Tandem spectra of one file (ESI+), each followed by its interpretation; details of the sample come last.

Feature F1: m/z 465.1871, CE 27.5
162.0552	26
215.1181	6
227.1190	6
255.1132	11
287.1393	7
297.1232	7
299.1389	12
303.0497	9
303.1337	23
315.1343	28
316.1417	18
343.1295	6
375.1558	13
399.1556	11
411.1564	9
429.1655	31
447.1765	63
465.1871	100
Best ion formula, uncertain: C22H29N2O9+. Confidence 0.81.
Fragment ions: 465.1871 C22H29N2O9+ (precursor); 447.1765 C22H27N2O8+ (H2O lost); 429.1655 C22H25N2O7+ (2 H2O lost); 411.1564 C22H23N2O6+ (3 H2O lost); 399.1556 C21H23N2O6+ (CH6O3 lost); 375.1558 C19H23N2O6+ (C3H6O3 lost); 343.1295 C18H19N2O5+; 316.1417 C17H20N2O4+•; 315.1343 C17H19N2O4+; 299.1389 C17H19N2O3+; 297.1232 C17H17N2O3+; 287.1393 C16H19N2O3+; 255.1132 C15H15N2O2+; 227.1190 C14H15N2O+; 215.1181 C13H15N2O+; 162.0552 C9H8NO2+

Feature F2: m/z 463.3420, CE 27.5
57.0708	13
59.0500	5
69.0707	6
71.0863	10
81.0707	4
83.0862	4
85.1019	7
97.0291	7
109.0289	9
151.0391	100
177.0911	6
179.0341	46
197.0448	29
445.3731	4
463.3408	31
Best ion formula, uncertain: C28H47O5+. The call may need more than this one scan. Confidence 0.69.
Fragment ions: 463.3408 C28H47O5+ (precursor); 197.0448 C9H9O5+; 179.0341 C9H7O4+; 177.0911 C11H13O2+; 151.0391 C8H7O3+; 109.0289 C6H5O2+; 97.0291 C5H5O2+; 85.1019 C6H13+; 83.0862 C6H11+; 81.0707 C6H9+; 71.0863 C5H11+; 69.0707 C5H9+; 59.0500 C3H7O+; 57.0708 C4H9+

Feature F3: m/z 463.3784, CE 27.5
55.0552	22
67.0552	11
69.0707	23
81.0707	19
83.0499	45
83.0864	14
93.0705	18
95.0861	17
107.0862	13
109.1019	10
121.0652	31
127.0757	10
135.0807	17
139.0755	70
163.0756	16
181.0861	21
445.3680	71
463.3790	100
Ion C29H51O4+, likely [M+H]+ of C29H50O4; structure open. Confidence 0.85.
Fragment ions: 463.3790 C29H51O4+ (precursor); 445.3680 C29H49O3+ (H2O lost); 181.0861 C10H13O3+; 163.0756 C10H11O2+; 139.0755 C8H11O2+; 135.0807 C9H11O+; 127.0757 C7H11O2+; 121.0652 C8H9O+; 109.1019 C8H13+; 107.0862 C8H11+; 95.0861 C7H11+; 93.0705 C7H9+; 83.0864 C6H11+; 83.0499 C5H7O+; 81.0707 C6H9+; 69.0707 C5H9+; 67.0552 C5H7+; 55.0552 C4H7+
Chance of each structure for C29H50O4 [M+H]+: Alpha-Tocospiro A, CC(=O)C1(O)C(C)=C(C)C(=O)C12CCC(C)(CCCC(C)CCCC(C)CCCC(C)C)O2: 0.08; CC1=C(C)C(=O)C(CCC(C)(O)CCCC(C)CCCC(C)CCCC(C)CO)=C(C)C1=O: 0.06; something else: 0.86

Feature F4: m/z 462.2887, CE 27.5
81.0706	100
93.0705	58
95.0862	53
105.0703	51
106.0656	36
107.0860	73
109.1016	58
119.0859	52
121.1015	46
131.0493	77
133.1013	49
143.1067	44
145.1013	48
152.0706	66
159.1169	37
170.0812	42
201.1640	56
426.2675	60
Mass differences fit 2 H2O to 426.2675. Fragments with one fitting formula: 170.0812 C8H12NO3+, 159.1169 C12H15+, 152.0706 C8H10NO2+, 145.1013 C11H13+, 143.1067 C8H15O2+, 133.1013 C10H13+, 121.1015 C9H13+, 119.0859 C9H11+, 109.1016 C8H13+, 107.0860 C8H11+, 106.0656 C7H8N+, 105.0703 C8H9+, 95.0862 C7H11+, 93.0705 C7H9+.

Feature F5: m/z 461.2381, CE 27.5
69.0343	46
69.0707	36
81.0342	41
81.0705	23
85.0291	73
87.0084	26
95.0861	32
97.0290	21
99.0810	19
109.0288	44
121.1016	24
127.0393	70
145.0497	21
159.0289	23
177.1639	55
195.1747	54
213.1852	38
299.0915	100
Ion C22H37O10+, likely [M+H]+ of C22H36O10; structure open. Confidence 0.85.
Fragment ions: 213.1852 C13H25O2+; 195.1747 C13H23O+; 177.1639 C13H21+; 159.0289 C6H7O5+; 145.0497 C6H9O4+; 127.0393 C6H7O3+; 121.1016 C9H13+; 109.0288 C6H5O2+; 99.0810 C6H11O+; 97.0290 C5H5O2+; 95.0861 C7H11+; 87.0084 C3H3O3+; 85.0291 C4H5O2+; 81.0705 C6H9+; 81.0342 C5H5O+; 69.0707 C5H9+; 69.0343 C4H5O+

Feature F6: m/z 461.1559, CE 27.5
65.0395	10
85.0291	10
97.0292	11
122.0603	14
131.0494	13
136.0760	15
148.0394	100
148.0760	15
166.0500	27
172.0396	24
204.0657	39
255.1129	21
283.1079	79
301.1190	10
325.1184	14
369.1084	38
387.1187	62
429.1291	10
Ion C22H25N2O9+, likely [M+H]+ of C22H24N2O9; structure open. Confidence 0.74.
Fragment ions: 387.1187 C19H19N2O7+ (C3H6O2 lost); 369.1084 C19H17N2O6+ (C3H8O3 lost); 325.1184 C18H17N2O4+; 301.1190 C16H17N2O4+; 283.1079 C16H15N2O3+; 255.1129 C15H15N2O2+; 204.0657 C11H10NO3+; 172.0396 C10H6NO2+; 166.0500 C8H8NO3+; 148.0760 C9H10NO+; 148.0394 C8H6NO2+; 136.0760 C8H10NO+; 131.0494 C9H7O+; 122.0603 C7H8NO+; 97.0292 C5H5O2+; 85.0291 C4H5O2+; 65.0395 C5H5+

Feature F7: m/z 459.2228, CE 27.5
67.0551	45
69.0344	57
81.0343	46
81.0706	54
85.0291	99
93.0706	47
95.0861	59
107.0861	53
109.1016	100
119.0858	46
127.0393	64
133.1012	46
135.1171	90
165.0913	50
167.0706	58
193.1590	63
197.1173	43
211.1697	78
Mass differences fit C12H20O10 to 135.1171. Fragments with one fitting formula: 167.0706 C9H11O3+, 135.1171 C10H15+, 133.1012 C10H13+, 127.0393 C6H7O3+, 119.0858 C9H11+, 109.1016 C8H13+, 107.0861 C8H11+, 95.0861 C7H11+, 93.0706 C7H9+, 85.0291 C4H5O2+.

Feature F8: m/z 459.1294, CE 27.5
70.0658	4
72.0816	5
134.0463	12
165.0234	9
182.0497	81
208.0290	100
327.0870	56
Likely CSc1nc(NC(=O)NC(C(=O)O)C(C)O)c2ncn(C3OC(CO)C(O)C3O)c2n1 (C16H22N6O8S, [M+H]+). Confidence 0.73.
Fragment ions: 182.0497 C6H8N5S+; 165.0234 C6H5N4S+; 134.0463 C5H4N5+; 72.0816 C4H10N+; 70.0658 C4H8N+
Chance of each structure for C16H22N6O8S [M+H]+: CSc1nc(NC(=O)NC(C(=O)O)C(C)O)c2ncn(C3OC(CO)C(O)C3O)c2n1: 0.73; something else: 0.27

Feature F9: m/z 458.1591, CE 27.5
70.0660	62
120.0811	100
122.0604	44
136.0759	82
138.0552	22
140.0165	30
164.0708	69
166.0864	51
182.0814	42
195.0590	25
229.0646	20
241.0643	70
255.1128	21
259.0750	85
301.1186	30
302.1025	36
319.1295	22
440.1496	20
Ion C19H28N3O8S+, likely [M+H]+ of C19H27N3O8S; structure open. Confidence 0.79.
Fragment ions: 440.1496 C19H26N3O7S+ (H2O lost); 319.1295 C16H19N2O5+; 301.1186 C16H17N2O4+; 259.0750 C10H15N2O4S+; 255.1128 C15H15N2O2+; 241.0643 C10H13N2O3S+; 195.0590 C9H11N2OS+; 182.0814 C9H12NO3+; 166.0864 C9H12NO2+; 164.0708 C9H10NO2+; 140.0165 C6H6NOS+; 138.0552 C7H8NO2+; 136.0759 C8H10NO+; 122.0604 C7H8NO+; 120.0811 C8H10N+; 70.0660 C4H8N+

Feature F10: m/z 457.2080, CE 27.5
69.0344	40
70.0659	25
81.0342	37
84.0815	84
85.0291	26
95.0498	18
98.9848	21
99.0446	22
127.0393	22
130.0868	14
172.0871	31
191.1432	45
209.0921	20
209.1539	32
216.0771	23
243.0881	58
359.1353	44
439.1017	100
Fragments with one fitting formula: 172.0871 C10H10N3+, 130.0868 C6H12NO2+, 127.0393 C6H7O3+, 99.0446 C5H7O2+, 95.0498 C6H7O+, 85.0291 C4H5O2+.

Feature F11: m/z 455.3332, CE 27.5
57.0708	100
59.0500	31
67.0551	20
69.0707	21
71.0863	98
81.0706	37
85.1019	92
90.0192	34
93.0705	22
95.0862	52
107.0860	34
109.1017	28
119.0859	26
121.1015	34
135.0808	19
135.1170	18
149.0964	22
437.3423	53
Fragments with one fitting formula: 149.0964 C10H13O+, 135.1170 C10H15+, 135.0808 C9H11O+, 121.1015 C9H13+, 119.0859 C9H11+, 109.1017 C8H13+, 107.0860 C8H11+, 95.0862 C7H11+, 93.0705 C7H9+.

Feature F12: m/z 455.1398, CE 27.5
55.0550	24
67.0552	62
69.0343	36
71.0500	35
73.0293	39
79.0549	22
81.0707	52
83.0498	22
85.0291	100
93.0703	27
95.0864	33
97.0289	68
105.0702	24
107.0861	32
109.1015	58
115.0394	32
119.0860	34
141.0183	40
Fragments with one fitting formula: 141.0183 C6H5O4+, 119.0860 C9H11+, 115.0394 C5H7O3+, 109.1015 C8H13+, 107.0861 C8H11+, 105.0702 C8H9+, 97.0289 C5H5O2+, 93.0703 C7H9+, 85.0291 C4H5O2+, 83.0498 C5H7O+.

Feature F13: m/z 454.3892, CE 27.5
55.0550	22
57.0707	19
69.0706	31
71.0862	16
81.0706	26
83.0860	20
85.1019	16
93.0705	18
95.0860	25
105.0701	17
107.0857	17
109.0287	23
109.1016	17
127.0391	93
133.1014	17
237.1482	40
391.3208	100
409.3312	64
Best ion formula, uncertain: C27H52NO4+. Confidence 0.65.
Fragment ions: 409.3312 C25H45O4+ (C2H7N lost); 391.3208 C25H43O3+ (C2H9NO lost); 237.1482 C14H21O3+; 133.1014 C10H13+; 127.0391 C6H7O3+; 109.1016 C8H13+; 109.0287 C6H5O2+; 107.0857 C8H11+; 105.0701 C8H9+; 95.0860 C7H11+; 93.0705 C7H9+; 85.1019 C6H13+; 83.0860 C6H11+; 81.0706 C6H9+; 71.0862 C5H11+; 69.0706 C5H9+; 57.0707 C4H9+; 55.0550 C4H7+

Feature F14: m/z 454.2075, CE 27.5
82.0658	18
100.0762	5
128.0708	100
Fragments with one fitting formula: 128.0708 C6H10NO2+, 82.0658 C5H8N+. Tentative formulas, best first: C22H32NO9+ (95% of fragment height).

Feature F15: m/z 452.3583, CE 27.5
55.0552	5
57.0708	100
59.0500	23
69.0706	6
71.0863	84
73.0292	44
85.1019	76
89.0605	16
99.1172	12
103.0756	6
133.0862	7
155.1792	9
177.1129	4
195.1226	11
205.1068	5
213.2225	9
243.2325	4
Ion C23H50NO7+, likely [M+NH4]+ of C23H46O7; structure open. Confidence 0.88.
Fragment ions: 243.2325 C15H31O2+; 213.2225 C14H29O+; 205.1068 C9H17O5+; 195.1226 C8H19O5+; 177.1129 C8H17O4+; 155.1792 C11H23+; 133.0862 C6H13O3+; 103.0756 C5H11O2+; 99.1172 C7H15+; 89.0605 C4H9O2+; 85.1019 C6H13+; 73.0292 C3H5O2+; 71.0863 C5H11+; 69.0706 C5H9+; 59.0500 C3H7O+; 57.0708 C4H9+; 55.0552 C4H7+

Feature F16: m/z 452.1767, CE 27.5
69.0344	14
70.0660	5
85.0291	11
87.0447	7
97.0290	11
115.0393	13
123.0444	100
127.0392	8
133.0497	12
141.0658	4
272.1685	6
[M+NH4]+ of C18H26O12; a weak lead is OCc1ccc(OC2OC(COC3OCC(O)(CO)C3O)C(O)C(O)C2O)c(O)c1 or something close to it. Confidence 0.51.
Fragment ions: 133.0497 C5H9O4+; 127.0392 C6H7O3+; 123.0444 C7H7O2+; 115.0393 C5H7O3+; 97.0290 C5H5O2+; 87.0447 C4H7O2+; 85.0291 C4H5O2+; 69.0344 C4H5O+

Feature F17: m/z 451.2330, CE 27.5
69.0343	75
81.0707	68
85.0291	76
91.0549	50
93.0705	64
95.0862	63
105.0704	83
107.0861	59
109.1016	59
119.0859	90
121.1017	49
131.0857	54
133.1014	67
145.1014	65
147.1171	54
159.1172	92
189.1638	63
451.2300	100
Tentative formulas, best first: C24H35O8+ (81% of fragment height). If right, neutral C24H34O8, [M+H]+. If C24H35O8+: assigned ions: 189.1638 C14H21+, 159.1172 C12H15+, 147.1171 C11H15+, 145.1014 C11H13+, 133.1014 C10H13+, 131.0857 C10H11+, 121.1017 C9H13+, 119.0859 C9H11+, 109.1016 C8H13+, 107.0861 C8H11+, 105.0704 C8H9+, 95.0862 C7H11+, 93.0705 C7H9+, 91.0549 C7H7+, 85.0291 C4H5O2+, 81.0707 C6H9+, 69.0343 C4H5O+.

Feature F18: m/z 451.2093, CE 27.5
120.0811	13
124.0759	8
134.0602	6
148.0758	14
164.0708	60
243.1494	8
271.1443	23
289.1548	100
Best ion formula, uncertain: C22H31N2O8+. Confidence 0.81.
Fragment ions: 289.1548 C16H21N2O3+; 271.1443 C16H19N2O2+; 243.1494 C15H19N2O+; 164.0708 C9H10NO2+; 148.0758 C9H10NO+; 134.0602 C8H8NO+; 124.0759 C7H10NO+; 120.0811 C8H10N+

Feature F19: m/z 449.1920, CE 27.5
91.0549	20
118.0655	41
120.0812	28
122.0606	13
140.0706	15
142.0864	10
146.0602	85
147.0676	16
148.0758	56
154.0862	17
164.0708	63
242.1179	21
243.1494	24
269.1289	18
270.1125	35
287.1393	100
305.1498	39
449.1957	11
Best ion formula, uncertain: C22H29N2O8+. Confidence 0.51.
Fragment ions: 449.1957 C22H29N2O8+ (precursor); 305.1498 C16H21N2O4+; 287.1393 C16H19N2O3+; 270.1125 C16H16NO3+; 269.1289 C16H17N2O2+; 243.1494 C15H19N2O+; 242.1179 C15H16NO2+; 164.0708 C9H10NO2+; 154.0862 C8H12NO2+; 148.0758 C9H10NO+; 147.0676 C9H9NO+•; 146.0602 C9H8NO+; 142.0864 C7H12NO2+; 140.0706 C7H10NO2+; 122.0606 C7H8NO+; 120.0812 C8H10N+; 118.0655 C8H8N+; 91.0549 C7H7+

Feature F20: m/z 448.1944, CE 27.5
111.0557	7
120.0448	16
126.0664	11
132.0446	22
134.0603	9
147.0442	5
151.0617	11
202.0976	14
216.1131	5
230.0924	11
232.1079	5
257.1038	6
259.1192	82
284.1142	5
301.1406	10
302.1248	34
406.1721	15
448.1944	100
[M+H]+ of C19H25N7O6; a weak lead is NC1=NC2NCC(CNc3ccc(C(=O)NC(CCC(=O)O)C(=O)O)cc3)NC2C(=O)N1 or something close to it. Class: Carboxylic acids and derivatives. Confidence 0.51.
Fragment ions: 448.1944 C19H26N7O6+ (precursor); 406.1721 C18H24N5O6+ (CH2N2 lost); 302.1248 C14H16N5O3+; 301.1406 C13H21N2O6+; 257.1038 C13H13N4O2+; 232.1079 C12H14N3O2+; 230.0924 C12H12N3O2+; 216.1131 C12H14N3O+; 202.0976 C11H12N3O+; 151.0617 C6H7N4O+; 147.0442 C9H7O2+; 134.0603 C8H8NO+; 132.0446 C8H6NO+; 126.0664 C5H8N3O+; 120.0448 C7H6NO+; 111.0557 C5H7N2O+
Chance of each structure for C19H25N7O6 [M+H]+: NC1=NC2NCC(CNc3ccc(C(=O)NC(CCC(=O)O)C(=O)O)cc3)NC2C(=O)N1: 0.37; something else: 0.63

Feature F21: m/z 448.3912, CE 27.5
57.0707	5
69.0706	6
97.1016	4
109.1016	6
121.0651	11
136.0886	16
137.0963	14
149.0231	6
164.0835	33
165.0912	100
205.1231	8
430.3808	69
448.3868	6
Mass differences fit H2O to 430.3808. Fragments with one fitting formula: 137.0963 C9H13O+, 121.0651 C8H9O+, 109.1016 C8H13+. Tentative formulas, best first: C25H55NO3P+ (75% of fragment height); C27H50N3O2+ (72% of fragment height).

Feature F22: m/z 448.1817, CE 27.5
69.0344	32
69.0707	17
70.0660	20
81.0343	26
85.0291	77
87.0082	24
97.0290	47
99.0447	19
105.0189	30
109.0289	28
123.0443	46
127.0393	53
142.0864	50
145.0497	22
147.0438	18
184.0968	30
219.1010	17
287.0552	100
Best ion formula, uncertain: C19H30NO11+. Confidence 0.86.
Fragment ions: 184.0968 C9H14NO3+; 147.0438 C9H7O2+; 145.0497 C6H9O4+; 127.0393 C6H7O3+; 123.0443 C7H7O2+; 109.0289 C6H5O2+; 105.0189 C3H5O4+; 99.0447 C5H7O2+; 97.0290 C5H5O2+; 87.0082 C3H3O3+; 85.0291 C4H5O2+; 81.0343 C5H5O+; 69.0707 C5H9+; 69.0344 C4H5O+

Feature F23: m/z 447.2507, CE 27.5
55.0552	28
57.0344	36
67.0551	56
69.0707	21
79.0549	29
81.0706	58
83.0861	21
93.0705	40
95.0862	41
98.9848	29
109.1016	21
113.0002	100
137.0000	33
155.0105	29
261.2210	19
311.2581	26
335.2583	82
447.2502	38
Best ion formula, uncertain: C22H40O7P+. Confidence 0.54.
Fragment ions: 447.2502 C22H40O7P+ (precursor); 335.2583 C21H35O3+; 311.2581 C19H35O3+; 261.2210 C18H29O+; 155.0105 C3H8O5P+; 137.0000 C3H6O4P+; 113.0002 CH6O4P+; 109.1016 C8H13+; 98.9848 H4O4P+; 95.0862 C7H11+; 93.0705 C7H9+; 83.0861 C6H11+; 81.0706 C6H9+; 79.0549 C6H7+; 69.0707 C5H9+; 67.0551 C5H7+; 57.0344 C3H5O+; 55.0552 C4H7+
Chance of each structure for C22H39O7P [M+H]+: CCC=CCC=CCC=CCCCCCCCC(=O)OCC(O)COP(=O)(O)OC (in silico): 0.17; something else: 0.83

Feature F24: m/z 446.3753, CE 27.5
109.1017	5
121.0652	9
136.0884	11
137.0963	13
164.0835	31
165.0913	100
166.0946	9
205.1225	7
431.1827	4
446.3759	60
Fragments with one fitting formula: 137.0963 C9H13O+, 121.0652 C8H9O+. Tentative formulas, best first: C27H48N3O2+ (74% of fragment height).

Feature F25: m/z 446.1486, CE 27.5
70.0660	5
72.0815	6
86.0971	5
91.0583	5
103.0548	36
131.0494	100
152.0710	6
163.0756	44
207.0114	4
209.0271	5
Fragments with one fitting formula: 152.0710 C8H10NO2+, 103.0548 C8H7+. Tentative formulas, best first: C19H28NO9S+ (77% of fragment height).

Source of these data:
Source given for the study: Pterocarpus macrocarpus
MS platform: Q Exactive
Title: Reference metabolome of Pterocarpus macrocarpus, several tissues, redundant spectra removed
